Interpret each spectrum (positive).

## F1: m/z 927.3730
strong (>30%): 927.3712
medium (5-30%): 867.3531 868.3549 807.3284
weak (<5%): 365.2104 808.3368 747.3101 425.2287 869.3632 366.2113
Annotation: Precursor loses C2H4O2 to 867.3531, C6H12O6 to 747.3101. It comes off at 351 s.

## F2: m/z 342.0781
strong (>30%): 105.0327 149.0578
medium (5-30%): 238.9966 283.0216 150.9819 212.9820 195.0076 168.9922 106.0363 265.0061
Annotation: Reads as calcium adduct ion (CaC17H19N2OCl+). It comes off at 359 s.

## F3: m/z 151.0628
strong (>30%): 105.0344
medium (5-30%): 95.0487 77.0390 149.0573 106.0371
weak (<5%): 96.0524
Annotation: Composition C6H7N4O+; not identified further. This scan alone may not settle the call. Much of the strong signal is not assigned to this ion. It comes off at 361 s.

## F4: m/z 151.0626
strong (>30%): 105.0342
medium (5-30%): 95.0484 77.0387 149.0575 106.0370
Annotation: Likely formula C6H6N4O ([M+H]+, ion C6H7N4O+). This scan alone may not settle the call. It comes off at 366 s.

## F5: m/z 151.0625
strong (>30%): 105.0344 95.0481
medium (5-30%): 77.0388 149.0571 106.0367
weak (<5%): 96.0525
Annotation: Composition C6H7N4O+; not identified further. This scan alone may not settle the call. Much of the strong signal is not assigned to this ion. It comes off at 368 s.

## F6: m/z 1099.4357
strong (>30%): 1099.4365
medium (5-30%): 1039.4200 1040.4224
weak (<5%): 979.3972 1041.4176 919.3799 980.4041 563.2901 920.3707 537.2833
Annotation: Precursor loses C2H4O2 to 1039.4200, C6H12O6 to 919.3799. It comes off at 375 s.

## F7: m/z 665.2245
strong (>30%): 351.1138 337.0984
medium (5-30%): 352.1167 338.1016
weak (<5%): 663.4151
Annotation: Formula candidates: C35H37O13+ 0.16; C28H41O18+ 0.11. It comes off at 381 s.

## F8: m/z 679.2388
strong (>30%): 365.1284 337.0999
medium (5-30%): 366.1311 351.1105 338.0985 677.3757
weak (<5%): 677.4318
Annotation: Formula candidates: C36H39O13+ 0.21. It comes off at 389 s.

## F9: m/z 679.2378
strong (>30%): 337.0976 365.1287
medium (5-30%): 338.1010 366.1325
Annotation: Formula candidates: C36H39O13+ 0.15. It comes off at 395 s.

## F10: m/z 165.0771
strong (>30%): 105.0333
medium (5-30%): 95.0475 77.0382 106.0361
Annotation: Formula candidates: C7H9N4O+ 0.82. It comes off at 406 s.

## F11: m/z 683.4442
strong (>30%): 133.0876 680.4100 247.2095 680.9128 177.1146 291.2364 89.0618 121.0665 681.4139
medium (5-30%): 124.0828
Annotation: Small ions: 89.0618 C4H9O2+. It comes off at 416 s.

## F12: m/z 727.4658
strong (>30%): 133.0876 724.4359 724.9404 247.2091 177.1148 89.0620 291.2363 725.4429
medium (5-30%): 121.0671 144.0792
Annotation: Tentative composition C37H68NaO12+. Another ion of the same compound would help confirm this. It comes off at 416 s.

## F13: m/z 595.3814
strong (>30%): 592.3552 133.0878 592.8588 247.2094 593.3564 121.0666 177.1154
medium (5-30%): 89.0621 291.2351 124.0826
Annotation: Tentative composition C31H56NaO9+. This scan alone may not settle the call. It comes off at 420 s.

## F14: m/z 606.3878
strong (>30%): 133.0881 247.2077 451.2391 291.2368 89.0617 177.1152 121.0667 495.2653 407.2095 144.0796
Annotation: Small ions: 89.0617 C4H9O2+. It comes off at 420 s.

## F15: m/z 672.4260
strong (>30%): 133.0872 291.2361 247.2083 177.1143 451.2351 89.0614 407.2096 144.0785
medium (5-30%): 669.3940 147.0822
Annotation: Small ions: 89.0614 C4H9O2+. It comes off at 422 s.

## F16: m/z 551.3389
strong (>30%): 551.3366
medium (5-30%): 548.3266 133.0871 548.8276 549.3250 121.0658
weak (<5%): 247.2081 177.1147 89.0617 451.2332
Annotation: Small ions: 89.0617 C4H9O2+. It comes off at 425 s.

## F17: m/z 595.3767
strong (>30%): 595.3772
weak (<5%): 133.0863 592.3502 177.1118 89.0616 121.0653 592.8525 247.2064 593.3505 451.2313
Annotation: Tentative composition C31H56NaO9+. Another ion of the same compound would help confirm this. It comes off at 427 s.

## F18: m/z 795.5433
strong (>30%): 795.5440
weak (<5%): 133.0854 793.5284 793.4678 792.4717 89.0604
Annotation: Tentative composition C39H80NaO14+. Another ion of the same compound would help confirm this. It comes off at 434 s.

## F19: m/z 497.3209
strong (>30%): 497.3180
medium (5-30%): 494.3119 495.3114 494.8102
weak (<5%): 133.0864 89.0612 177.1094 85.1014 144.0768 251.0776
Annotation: Small ions: 89.0612 C4H9O2+, 85.1014 C6H13+. It comes off at 434 s.

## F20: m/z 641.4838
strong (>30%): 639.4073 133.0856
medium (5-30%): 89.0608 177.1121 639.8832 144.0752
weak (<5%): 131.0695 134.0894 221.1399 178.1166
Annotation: Composition C33H69O11+; not identified further. This scan alone may not settle the call. It comes off at 435 s.

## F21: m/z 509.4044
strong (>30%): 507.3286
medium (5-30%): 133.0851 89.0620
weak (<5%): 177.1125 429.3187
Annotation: Composition C27H57O8+; not identified further. This scan alone may not settle the call. Much of the strong signal is not assigned to this ion. It comes off at 436 s.

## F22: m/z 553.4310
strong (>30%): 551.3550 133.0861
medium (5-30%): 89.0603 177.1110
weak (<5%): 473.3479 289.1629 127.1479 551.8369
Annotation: Tentative composition C29H61O9+. Much of the strong signal is not assigned to this ion. It comes off at 436 s.

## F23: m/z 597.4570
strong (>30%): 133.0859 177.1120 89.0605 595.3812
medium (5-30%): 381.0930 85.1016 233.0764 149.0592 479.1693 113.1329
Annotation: Likely formula C31H64O10 ([M+H]+, ion C31H65O10+). This scan alone may not settle the call. It comes off at 438 s.
Ranked candidates for C31H64O10 [M+H]+: CCCCCCCCCCCCCOCCOCCOCCOCCOCCOCCOCCOCCOCCO 23%; CC(C)CCCCCCCCCCOCCOCCOCCOCCOCCOCCOCCOCCOCCO 4%; CCCCCCCCCCC(C)COCCOCCOCCOCCOCCOCCOCCOCCOCCO 3%; not listed 70%

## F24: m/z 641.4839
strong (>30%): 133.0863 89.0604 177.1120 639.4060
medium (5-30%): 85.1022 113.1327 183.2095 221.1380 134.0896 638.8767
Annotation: Likely formula C33H68O11 ([M+H]+, ion C33H69O11+). Class: Organooxygen compounds. This scan alone may not settle the call. It comes off at 439 s.
Ranked candidates for C33H68O11 [M+H]+: C13-Alcohol-10-ethoxylate, CCCCCCCCCCCCCOCCOCCOCCOCCOCCOCCOCCOCCOCCOCCO 27%; not listed 73%

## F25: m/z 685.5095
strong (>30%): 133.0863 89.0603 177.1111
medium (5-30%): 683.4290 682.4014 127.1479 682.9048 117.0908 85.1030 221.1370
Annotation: Fragments: 177.1111 C8H17O4+, 133.0863 C6H13O3+, 89.0603 C4H9O2+. Likely formula C35H72O12 ([M+H]+, ion C35H73O12+). Class: Organooxygen compounds. It comes off at 439 s.
Ranked candidates for C35H72O12 [M+H]+: CCCCCCCCCCCCCOCCOCCOCCOCCOCCOCCOCCOCCOCCOCCOCCO 42%; CC(C)CCCCCCCCCCOCCOCCOCCOCCOCCOCCOCCOCCOCCOCCOCCO 5%; not listed 53%

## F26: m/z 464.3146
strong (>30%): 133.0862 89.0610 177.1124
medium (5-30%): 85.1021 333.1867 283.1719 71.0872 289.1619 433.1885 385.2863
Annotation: Small ions: 89.0610 C4H9O2+, 85.1021 C6H13+, 71.0872 C5H11+. It comes off at 441 s.

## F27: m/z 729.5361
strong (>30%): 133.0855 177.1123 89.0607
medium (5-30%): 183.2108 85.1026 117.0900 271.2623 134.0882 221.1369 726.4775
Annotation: Tentative composition C37H77O13+. Another ion of the same compound would help confirm this. It comes off at 445 s.

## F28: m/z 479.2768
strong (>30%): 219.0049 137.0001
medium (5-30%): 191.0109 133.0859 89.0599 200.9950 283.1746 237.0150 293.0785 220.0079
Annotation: Formula candidates: C23H44O8P+ 0.35. Small ions: 89.0599 C4H9O2+. It comes off at 446 s.

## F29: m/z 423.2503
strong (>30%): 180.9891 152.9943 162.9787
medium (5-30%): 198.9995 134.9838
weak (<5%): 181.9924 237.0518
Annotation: Tentatively dibutyl 2-dibutoxyphosphorylbutanedioate, CCCCOC(=O)CC(C(=O)OCCCC)P(=O)(OCCCC)OCCCC (C20H39O7P, [M+H]+). This scan alone may not settle the call. It comes off at 447 s.
Ranked candidates for C20H39O7P [M+H]+: dibutyl 2-dibutoxyphosphorylbutanedioate, CCCCOC(=O)CC(C(=O)OCCCC)P(=O)(OCCCC)OCCCC 57%; not listed 43%

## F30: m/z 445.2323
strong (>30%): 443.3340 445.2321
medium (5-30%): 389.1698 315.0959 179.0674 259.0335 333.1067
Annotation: Tentative composition C20H39NaO7P+. Much of the strong signal is not assigned to this ion. It comes off at 447 s.

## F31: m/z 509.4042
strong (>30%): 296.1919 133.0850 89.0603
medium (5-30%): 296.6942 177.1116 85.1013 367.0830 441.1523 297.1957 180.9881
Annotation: Likely formula C27H56O8 ([M+H]+, ion C27H57O8+). Much of the strong signal is not assigned to this ion. It comes off at 447 s.

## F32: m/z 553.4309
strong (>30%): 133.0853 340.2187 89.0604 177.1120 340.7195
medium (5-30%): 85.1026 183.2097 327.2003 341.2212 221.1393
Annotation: Likely formula C29H60O9 ([M+H]+, ion C29H61O9+). Class: Organooxygen compounds. It comes off at 448 s.
Ranked candidates for C29H60O9 [M+H]+: CCCCCCCCCCCCCOCCOCCOCCOCCOCCOCCOCCOCCO 22%; CC(C)CCCCCCCCCCOCCOCCOCCOCCOCCOCCOCCOCCO 3%; not listed 75%

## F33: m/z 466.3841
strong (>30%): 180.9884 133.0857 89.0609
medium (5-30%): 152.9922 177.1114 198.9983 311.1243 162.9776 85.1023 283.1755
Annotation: Small ions: 89.0609 C4H9O2+, 85.1023 C6H13+. It comes off at 453 s.

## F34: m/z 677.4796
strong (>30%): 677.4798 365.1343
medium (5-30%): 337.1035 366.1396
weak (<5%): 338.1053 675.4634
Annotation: Tentative composition C34H70NaO11+. Another ion of the same compound would help confirm this. It comes off at 467 s.

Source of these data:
Organism or sample type: Homo sapiens
Mass spectrometer: maXis
Study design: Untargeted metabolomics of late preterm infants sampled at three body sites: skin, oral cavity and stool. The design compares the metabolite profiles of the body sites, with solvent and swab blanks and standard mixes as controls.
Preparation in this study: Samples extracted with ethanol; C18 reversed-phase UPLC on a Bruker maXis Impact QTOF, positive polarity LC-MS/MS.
Sample: method: C18 RP-UPLC maXis Impact positive mode; material: skin swab; clinical group: healthy late preterm infant
Tags: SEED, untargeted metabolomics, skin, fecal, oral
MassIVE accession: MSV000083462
